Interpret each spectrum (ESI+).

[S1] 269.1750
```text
81.070 : 13 C6H9+
95.086 : 22 C7H11+
107.086 : 14 C8H11+
109.101 : 27 C8H13+
139.112 : 17 C9H15O+
149.133 : 19 C11H17+
195.138 : 85 C12H19O2+
237.072 : 13
251.144 : 13
252.097 : 100
```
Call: Ion C15H25O4+, likely [M+H]+ of C15H24O4; structure open. Retention 595 s.

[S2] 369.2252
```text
81.070 : 11 C6H9+
95.086 : 21 C7H11+
105.070 : 10 C8H9+
107.086 : 9 C8H11+
109.101 : 8 C8H13+
123.081 : 16 C8H11O+
242.130 : 7
277.217 : 18 C18H29O2+
337.199 : 87 C17H30NaO5+
369.225 : 100 C18H34NaO6+ (precursor)
```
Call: Ion C18H34NaO6+, likely [M+Na]+ of C18H34O6; structure open. A better scan would help confirm this. Retention 594 s.

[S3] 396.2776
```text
95.086 : 49 C7H11+
107.086 : 68 C8H11+
109.101 : 53 C8H13+
147.117 : 55 C11H15+
182.154 : 62 C11H20NO+
200.165 : 55 C11H22NO2+
233.154 : 51
361.275 : 70
378.268 : 71 C19H40NO4S+
378.315 : 100
```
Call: Best ion formula, uncertain: C19H42NO5S+. A better scan would help confirm this. Retention 602 s.

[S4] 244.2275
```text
81.070 : 22 C6H9+
85.101 : 17 C6H13+
95.086 : 47 C7H11+
109.101 : 36 C8H13+
123.117 : 19 C9H15+
191.180 : 21 C14H23+
226.182 : 31
226.216 : 23 C14H28NO+
227.201 : 100 C14H27O2+
244.227 : 68 C14H30NO2+ (precursor)
```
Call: [M+H]+ of C14H29NO2; a weak lead is N-lauroylethanolamine, CCCCCCCCCCCC(=O)NCCO or something close to it. Class: Organonitrogen compounds. Retention 597 s.

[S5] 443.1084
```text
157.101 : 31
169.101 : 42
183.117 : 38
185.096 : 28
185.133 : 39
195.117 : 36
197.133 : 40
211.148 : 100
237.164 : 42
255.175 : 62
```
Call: By mass alone: 169.101 C13H13+, 157.101 C12H13+. Candidate ion formulas, none certain: C21H24BrN4O2+ 0.34; C24H24ClO4S+ 0.09. Retention 595 s.

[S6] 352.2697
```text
95.086 : 5 C7H11+
109.101 : 10 C8H13+
147.117 : 7 C11H15+
151.075 : 16 C9H11O2+
189.128 : 7 C13H17O+
207.138 : 15
221.154 : 7 C14H21O2+
224.165 : 6
239.164 : 100 C14H23O3+
```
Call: Best ion formula, uncertain: C17H38NO6+. This ion alone may not settle the call. Retention 606 s.

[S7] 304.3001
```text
91.054 : 44 C7H7+
212.237 : 26 C14H30N+
304.300 : 100 C21H38N+ (precursor)
```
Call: Benzododecinium, CCCCCCCCCCCC[N+](C)(C)Cc1ccccc1 or a close isomer (C21H38N, [M]+). Retention 594 s.
Chance of each structure for C21H38N [M]+: Benzododecinium, CCCCCCCCCCCC[N+](C)(C)Cc1ccccc1 (97%); none of these (3%)

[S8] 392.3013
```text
85.065 : 71 C5H9O+
95.086 : 20 C7H11+
107.086 : 29 C8H11+
109.065 : 15 C7H9O+
121.101 : 19 C9H13+
137.060 : 22 C8H9O2+
149.024 : 23
149.096 : 26 C10H13O+
167.107 : 100 C10H15O2+
185.118 : 20 C10H17O3+
```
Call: Ion C20H42NO6+, likely [M+NH4]+ of C20H38O6; structure open. Retention 596 s.

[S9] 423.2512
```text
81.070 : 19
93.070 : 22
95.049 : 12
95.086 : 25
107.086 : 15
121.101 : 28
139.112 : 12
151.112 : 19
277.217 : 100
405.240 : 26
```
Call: Precursor loses H2O to 405.240. Candidate ion formulas, none certain: C20H40O7P+ 0.75; C25H36NaO4+ 0.18. Top candidate: [M+H]+ of C20H39O7P. If C20H40O7P+: fragments: 405.240 C20H38O6P+, 277.217 C18H29O2+, 151.112 C10H15O+, 139.112 C9H15O+, 121.101 C9H13+, 107.086 C8H11+, 95.086 C7H11+, 95.049 C6H7O+, 93.070 C7H9+, 81.070 C6H9+. Retention 593 s.

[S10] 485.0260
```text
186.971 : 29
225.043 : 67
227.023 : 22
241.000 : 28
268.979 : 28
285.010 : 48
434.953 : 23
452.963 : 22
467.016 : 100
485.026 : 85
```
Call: Precursor loses H2O to 467.016. Retention 608 s.

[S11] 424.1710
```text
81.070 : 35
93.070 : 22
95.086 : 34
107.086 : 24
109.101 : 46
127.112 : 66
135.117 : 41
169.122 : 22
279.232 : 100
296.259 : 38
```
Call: By mass alone: 169.122 C10H17O2+, 135.117 C10H15+, 127.112 C8H15O+, 109.101 C8H13+, 107.086 C8H11+, 95.086 C7H11+, 93.070 C7H9+, 81.070 C6H9+. Retention 604 s.

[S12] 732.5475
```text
99.081 : 7 C6H11O+
101.096 : 5 C6H13O+
115.076 : 23 C6H11O2+
117.091 : 100 C6H13O2+
175.133 : 45 C9H19O3+
233.175 : 19 C12H25O4+
```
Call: Likely PPG (12), CC(O)COC(C)COC(C)COC(C)COC(C)COC(C)COC(C)COC(C)COC(C)COC(C)COC(C)COC(C)CO (C36H74O13, [M+NH4]+). Retention 598 s.
Chance of each structure for C36H74O13 [M+NH4]+: PPG (12), CC(O)COC(C)COC(C)COC(C)COC(C)COC(C)COC(C)COC(C)COC(C)COC(C)COC(C)COC(C)CO (89%); none of these (11%)

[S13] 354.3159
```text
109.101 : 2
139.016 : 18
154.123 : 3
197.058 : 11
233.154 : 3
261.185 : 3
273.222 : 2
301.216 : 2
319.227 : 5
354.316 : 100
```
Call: By mass alone: 154.123 C9H16NO+, 109.101 C8H13+. Retention 601 s.

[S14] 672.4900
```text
87.044 : 5 C4H7O2+
97.065 : 22 C6H9O+
99.081 : 4 C6H11O+
115.076 : 100 C6H11O2+
117.091 : 28 C6H13O2+
173.118 : 4 C9H17O3+
175.133 : 11 C9H19O3+
233.176 : 5 C12H25O4+
```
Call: Ion C33H70NO12+, likely [M+NH4]+ of C33H66O12; structure open. Retention 593 s.
Chance of each structure for C33H66O12 [M+NH4]+: CC(O)COC(C)COC(C)COC(C)COC(C)COC(C)COC(C)COC(C)COC(C)COC(C)COCC1CO1 (in silico) (13%); none of these (87%)

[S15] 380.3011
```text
81.070 : 18 C6H9+
93.070 : 20 C7H9+
95.086 : 28 C7H11+
107.086 : 18 C8H11+
173.154 : 21 C10H21O2+
189.128 : 18 C13H17O+
207.138 : 42 C13H19O2+
239.164 : 100
284.223 : 19 C16H30NO3+
331.155 : 56
```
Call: Ion C19H42NO6+, likely [M+NH4]+ of C19H38O6; structure open. A better scan would help confirm this. Retention 600 s.

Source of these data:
Source given for the study: environmental samples
Acquired on: Q Exactive
Preparation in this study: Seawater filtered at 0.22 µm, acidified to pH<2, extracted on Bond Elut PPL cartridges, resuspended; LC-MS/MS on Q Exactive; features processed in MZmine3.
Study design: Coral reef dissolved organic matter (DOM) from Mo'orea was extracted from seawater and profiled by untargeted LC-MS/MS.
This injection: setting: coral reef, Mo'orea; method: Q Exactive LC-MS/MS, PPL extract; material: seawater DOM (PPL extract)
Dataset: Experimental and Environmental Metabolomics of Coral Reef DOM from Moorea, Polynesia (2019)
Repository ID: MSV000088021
